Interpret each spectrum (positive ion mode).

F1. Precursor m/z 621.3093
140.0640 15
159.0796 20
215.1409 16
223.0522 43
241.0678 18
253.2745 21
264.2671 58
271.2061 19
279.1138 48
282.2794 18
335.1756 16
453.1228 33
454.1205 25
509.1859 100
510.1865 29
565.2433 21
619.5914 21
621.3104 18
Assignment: The ion is C33H51O7P2+. This scan alone may not settle the call. Some main peaks are unassigned, so the spectrum may be mixed. tR 9.7 min.

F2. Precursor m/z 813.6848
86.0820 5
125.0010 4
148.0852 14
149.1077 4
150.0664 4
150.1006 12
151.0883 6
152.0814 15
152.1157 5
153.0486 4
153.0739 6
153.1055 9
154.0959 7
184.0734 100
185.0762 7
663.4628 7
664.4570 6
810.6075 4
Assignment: C47H94N2O6P+; most likely C47H93N2O6P as [M+H]+. No structure assigned. tR 10.9 min.

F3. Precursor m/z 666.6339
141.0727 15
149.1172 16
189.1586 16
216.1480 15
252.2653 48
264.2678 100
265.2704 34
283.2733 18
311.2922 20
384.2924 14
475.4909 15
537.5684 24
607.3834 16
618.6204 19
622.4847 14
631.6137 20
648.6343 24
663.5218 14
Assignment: Fragments with one fitting formula: 149.1172 C7H17O3+. tR 10.5 min.

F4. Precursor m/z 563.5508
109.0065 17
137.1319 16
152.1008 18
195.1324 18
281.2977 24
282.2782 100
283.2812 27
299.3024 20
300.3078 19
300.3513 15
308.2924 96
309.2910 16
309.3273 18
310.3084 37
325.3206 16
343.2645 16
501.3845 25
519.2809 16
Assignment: Ion formula probably C36H71N2O2+. tR 10.9 min.

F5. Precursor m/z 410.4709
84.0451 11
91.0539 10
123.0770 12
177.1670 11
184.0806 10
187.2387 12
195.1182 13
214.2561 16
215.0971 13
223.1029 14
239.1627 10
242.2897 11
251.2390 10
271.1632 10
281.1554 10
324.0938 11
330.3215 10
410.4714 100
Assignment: Ion formula probably C28H60N+. This scan alone may not settle the call. Some main peaks are unassigned, so the spectrum may be mixed. tR 11.2 min.

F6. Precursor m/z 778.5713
129.0536 16 C6H9O3+
133.0918 19
146.9826 21
184.0749 100
185.0807 35
287.3251 16
335.2278 16
361.2678 26
362.2757 18
387.2879 36 C25H39O3+
389.2993 18
597.4799 32
598.4752 27
637.5378 19
663.4642 24 C38H66NO6P+•
721.4666 16
723.4895 48
776.5238 40
Assignment: Ion formula probably C45H81NO7P+. tR 11.2 min.

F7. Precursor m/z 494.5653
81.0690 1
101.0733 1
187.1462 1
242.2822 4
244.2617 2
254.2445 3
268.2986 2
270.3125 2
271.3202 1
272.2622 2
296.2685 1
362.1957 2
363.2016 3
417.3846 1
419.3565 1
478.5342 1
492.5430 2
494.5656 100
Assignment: Ion formula probably C34H72N+. tR 9.9 min.

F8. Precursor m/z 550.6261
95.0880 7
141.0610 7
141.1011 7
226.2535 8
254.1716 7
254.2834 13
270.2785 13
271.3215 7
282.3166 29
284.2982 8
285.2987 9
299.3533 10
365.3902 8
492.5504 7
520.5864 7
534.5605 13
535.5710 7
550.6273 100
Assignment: Ion formula probably C38H80N+. This scan alone may not settle the call. tR 11.3 min.

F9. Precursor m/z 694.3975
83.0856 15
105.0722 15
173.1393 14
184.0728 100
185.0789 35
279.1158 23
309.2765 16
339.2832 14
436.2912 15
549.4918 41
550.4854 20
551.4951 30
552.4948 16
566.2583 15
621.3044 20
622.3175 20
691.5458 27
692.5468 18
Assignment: Fragments with one fitting formula: 83.0856 C6H11+. tR 9.9 min.

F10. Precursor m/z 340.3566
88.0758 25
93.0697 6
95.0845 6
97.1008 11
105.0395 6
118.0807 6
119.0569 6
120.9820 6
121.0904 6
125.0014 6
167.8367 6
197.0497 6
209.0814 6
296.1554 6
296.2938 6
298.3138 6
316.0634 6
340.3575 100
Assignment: Ion formula probably C22H46NO+. This scan alone may not settle the call. tR 10.3 min.

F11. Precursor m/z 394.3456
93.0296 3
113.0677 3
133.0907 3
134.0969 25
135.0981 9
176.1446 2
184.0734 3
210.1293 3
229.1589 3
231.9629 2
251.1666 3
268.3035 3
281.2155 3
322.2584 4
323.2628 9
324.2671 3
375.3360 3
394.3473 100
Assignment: Tentatively DODPA, CC(C)(C)CC(C)(C)c1ccc(Nc2ccc(C(C)(C)CC(C)(C)C)cc2)cc1 or a related isomer (C28H43N, [M+H]+). tR 10.8 min.

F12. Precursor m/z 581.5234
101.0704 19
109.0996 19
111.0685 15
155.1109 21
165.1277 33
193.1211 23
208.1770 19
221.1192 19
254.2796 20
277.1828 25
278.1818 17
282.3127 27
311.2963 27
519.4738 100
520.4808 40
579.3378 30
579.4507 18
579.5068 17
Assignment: Fragments with one fitting formula: 165.1277 C11H17O+, 101.0704 C4H9N2O+. tR 11.6 min.

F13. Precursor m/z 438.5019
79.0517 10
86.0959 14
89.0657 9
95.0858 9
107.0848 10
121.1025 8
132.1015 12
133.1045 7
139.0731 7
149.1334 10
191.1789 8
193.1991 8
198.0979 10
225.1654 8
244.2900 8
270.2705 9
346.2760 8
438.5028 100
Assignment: Ion formula probably C30H64N+. This scan alone may not settle the call. tR 10.7 min.

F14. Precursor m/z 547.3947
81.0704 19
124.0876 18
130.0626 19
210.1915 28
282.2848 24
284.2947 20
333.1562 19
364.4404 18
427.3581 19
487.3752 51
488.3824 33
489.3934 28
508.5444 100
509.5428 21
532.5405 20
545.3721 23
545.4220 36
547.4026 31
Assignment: Precursor loses C2H4O2 to 487.3752. Fragments with one fitting formula: 81.0704 C6H9+. tR 10.4 min.

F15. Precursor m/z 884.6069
133.0816 8
150.1020 8
155.1064 8 C9H15O2+
184.0647 9
219.1254 9 C13H17NO2+•
265.9872 9
267.0094 10
305.9997 11
341.1756 8 C21H25O4+
341.3078 9 C24H39N+•
457.3542 9
467.3600 8
510.5482 10
517.5065 8
538.3599 9 C26H52NO10+
552.4909 8
627.5488 9
884.6080 100
Assignment: The ion is C46H87NNaO13+. Class: Sphingolipids. This ion alone may not settle the call. tR 10.6 min.

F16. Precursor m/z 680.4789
113.0721 8
247.2070 10 C17H27O+
264.2699 11 C18H34N+
265.2713 9
439.2014 13 C26H32O4P+
495.2658 60 C30H40O4P+ (loss of C12H27N)
496.2711 29
497.2707 15
536.5068 22
537.4975 14
551.3270 100 C34H48O4P+ (loss of C8H19N)
552.3326 30
607.3904 90 C38H56O4P+ (loss of C4H11N)
608.3952 27
609.3899 14 C37H56NO4P+•
663.4525 61 C42H64O4P+ (loss of NH3)
664.4573 46 C42H65O4P+•
665.4562 11
Assignment: Likely Tris(2,4-di-tert-butylphenyl)phosphate, CC(C)(C)c1ccc(OP(=O)(Oc2ccc(C(C)(C)C)cc2C(C)(C)C)Oc2ccc(C(C)(C)C)cc2C(C)(C)C)c(C(C)(C)C)c1 (C42H63O4P, [M+NH4]+). Class: Organic phosphoric acids and derivatives. tR 10.6 min.
Chance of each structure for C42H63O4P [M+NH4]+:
Tris(2,4-di-tert-butylphenyl)phosphate, CC(C)(C)c1ccc(OP(=O)(Oc2ccc(C(C)(C)C)cc2C(C)(C)C)Oc2ccc(C(C)(C)C)cc2C(C)(C)C)c(C(C)(C)C)c1: 0.83
none of these: 0.17

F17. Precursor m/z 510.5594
121.1067 4
130.0286 4
191.1760 4
192.1860 4
215.1437 4
254.2834 20 C17H36N+
255.2904 7
258.2858 6
259.2905 4
282.3164 19 C19H40N+
284.2945 7 C18H38NO+
286.3055 7
492.5470 15 C34H70N+ (loss of H2O)
492.6734 4
493.5432 7
494.5519 4
508.5454 39
510.5590 100 C34H72NO+ precursor
Assignment: Ion formula probably C34H72NO+. tR 10.8 min.
Chance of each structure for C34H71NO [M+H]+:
1-(hexadecylamino)octadecan-2-ol, CCCCCCCCCCCCCCCCNCC(O)CCCCCCCCCCCCCCCC: 0.05
1-(octadecylamino)hexadecan-2-ol, CCCCCCCCCCCCCCCCCCNCC(O)CCCCCCCCCCCCCC: 0.05
none of these: 0.90

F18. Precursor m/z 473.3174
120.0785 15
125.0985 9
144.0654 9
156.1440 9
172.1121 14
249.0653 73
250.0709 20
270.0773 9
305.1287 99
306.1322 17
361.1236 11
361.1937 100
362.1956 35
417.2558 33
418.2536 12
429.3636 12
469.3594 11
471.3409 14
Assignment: The ion is C29H46O3P+. This scan alone may not settle the call. tR 9.9 min.

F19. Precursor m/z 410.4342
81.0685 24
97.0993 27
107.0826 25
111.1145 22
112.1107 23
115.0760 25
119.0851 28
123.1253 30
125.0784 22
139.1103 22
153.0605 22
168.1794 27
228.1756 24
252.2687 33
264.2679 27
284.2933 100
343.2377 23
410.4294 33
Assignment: Ion formula probably C27H56NO+. This scan alone may not settle the call. Some main peaks are unassigned, so the spectrum may be mixed. tR 11.6 min.

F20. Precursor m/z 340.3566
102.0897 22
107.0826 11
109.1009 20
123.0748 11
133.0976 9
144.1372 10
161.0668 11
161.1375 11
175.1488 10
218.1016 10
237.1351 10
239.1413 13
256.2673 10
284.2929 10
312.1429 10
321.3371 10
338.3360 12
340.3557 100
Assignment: Ion formula probably C22H46NO+. This scan alone may not settle the call. tR 10.8 min.

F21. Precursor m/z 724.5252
105.0702 24 C8H9+
184.0741 100
187.1435 26
203.1818 24
266.2853 25 C18H36N+
279.2697 28 C19H35O+
337.2714 70 C21H37O3+
339.2867 26 C21H39O3+
361.2733 74 C23H37O3+
362.2721 73
363.2816 35
364.2625 45
392.2931 30
542.4842 25
583.4979 25
667.4925 30 C38H70NO6P+•
683.2307 26
722.6582 34
Assignment: Ion formula probably C41H75NO7P+. tR 9.7 min.

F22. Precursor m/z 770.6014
97.0995 6
123.0770 6
157.9663 7
161.1248 5
184.0727 100
184.1157 6
185.0779 13
219.2041 6
283.2673 5
290.2572 6
385.4037 8 C25H53O2+
411.2551 5
419.1371 5
589.5355 5
628.5319 8
629.5406 10
738.6414 5
770.6079 6 C44H85NO7P+ precursor
Assignment: Tentatively the lipid PC O-36:3 (C44H84NO7P, [M+H]+). tR 11.1 min.

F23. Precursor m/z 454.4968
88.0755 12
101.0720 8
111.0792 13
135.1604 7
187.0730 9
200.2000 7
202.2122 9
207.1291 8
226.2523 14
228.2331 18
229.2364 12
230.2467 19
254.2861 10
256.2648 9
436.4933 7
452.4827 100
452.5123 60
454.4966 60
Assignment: The ion is C30H64NO+. This scan alone may not settle the call. tR 11.6 min.

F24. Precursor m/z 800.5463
86.0985 8
136.0198 13
136.0871 11 C9H12O+•
137.1078 21
138.0995 26
139.0898 22
140.0680 9
140.1112 9
142.0927 8
143.0791 8
184.0724 100
185.0782 9
227.1982 9
607.3934 13 C31H60O9P+ (loss of C12H19NO)
608.3926 9 C30H59NO9P+ (loss of C13H20O)
609.3990 10
663.4479 9
665.4563 12
Assignment: Ion formula probably C43H79NO10P+. Class: Glycerophospholipids. tR 10.8 min.

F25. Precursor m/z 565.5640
264.2737 12
281.2951 19 C18H37N2+
282.2782 100 C18H36NO+
282.3123 18
283.2827 37
299.3040 42 C18H39N2O+
300.3087 23
308.2948 40 C20H38NO+
309.2989 30
309.3277 37 C20H41N2+
310.3083 53 C20H40NO+
311.3159 25
325.3221 25 C20H41N2O+
326.3228 13
503.4447 18
504.4458 16
520.5773 10
563.4631 38
Assignment: Ion formula probably C36H73N2O2+. This scan alone may not settle the call. tR 11.3 min.

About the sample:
Study organism: Pseudomonas aeruginosa group
Mass spectrometer: maXis
This injection: health: cystic fibrosis; setting: pH 6.5; material: sputum culture in artificial CF medium
Project: WinCF pH Experiments
Repository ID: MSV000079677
